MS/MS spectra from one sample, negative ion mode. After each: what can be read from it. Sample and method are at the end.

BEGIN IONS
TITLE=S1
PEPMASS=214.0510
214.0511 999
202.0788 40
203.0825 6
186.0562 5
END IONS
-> Ion formula C12H8NO3-; adduct and structure open. A better scan would help confirm this.

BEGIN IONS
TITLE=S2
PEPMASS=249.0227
249.0227 999 C12H9O4S- precursor
108.0216 58 C6H4O2-•
79.9573 27
202.0788 24
155.9886 17 C6H4O3S-•
END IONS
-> Likely Bisphenol S, O=S(=O)(c1ccc(O)cc1)c1ccc(O)cc1 (C12H10O4S, [M-H]-). Likely class: Benzene and substituted derivatives. Estimated probability 0.78.
Structure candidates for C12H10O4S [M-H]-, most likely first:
- Bisphenol S, O=S(=O)(c1ccc(O)cc1)c1ccc(O)cc1: 0.78
- 2,4 Bisphenol S, O=S(=O)(c1ccc(O)cc1)c1ccccc1O: 0.07
- none of these: 0.15

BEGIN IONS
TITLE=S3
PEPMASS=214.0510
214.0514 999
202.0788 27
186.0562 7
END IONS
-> Tentative composition C12H8NO3-.

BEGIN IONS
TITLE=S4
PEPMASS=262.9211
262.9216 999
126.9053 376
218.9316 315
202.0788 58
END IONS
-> Reads as inorganic or metal-containing ion. Estimated probability 0.80.

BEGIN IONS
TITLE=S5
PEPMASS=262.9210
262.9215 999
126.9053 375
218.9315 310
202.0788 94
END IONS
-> Reads as inorganic or metal-containing ion. Estimated probability 0.80.

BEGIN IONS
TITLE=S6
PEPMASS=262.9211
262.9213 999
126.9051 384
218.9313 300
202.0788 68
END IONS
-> Reads as inorganic or metal-containing ion. Estimated probability 0.80.

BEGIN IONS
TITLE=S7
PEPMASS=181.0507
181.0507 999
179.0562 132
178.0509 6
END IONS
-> Ion formula C9H9O4-; adduct and structure open. May be an in-source fragment.

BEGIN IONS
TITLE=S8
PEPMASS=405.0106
405.0112 999 C18H13O7S2- precursor
202.0788 20
171.9836 10 C6H4O4S-•
251.0022 8 C11H7O5S-
END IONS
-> Tentative composition C18H13O7S2-. Estimated probability 0.64.
Structure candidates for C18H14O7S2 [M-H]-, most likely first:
- O=S(=O)(O)c1ccc(Oc2ccc(S(=O)(=O)c3ccc(O)cc3)cc2)cc1 (in silico): 0.10
- O=S(=O)(O)c1ccc(OS(=O)(=O)c2ccc(Oc3ccccc3)cc2)cc1 (in silico): 0.04
- none of these: 0.86
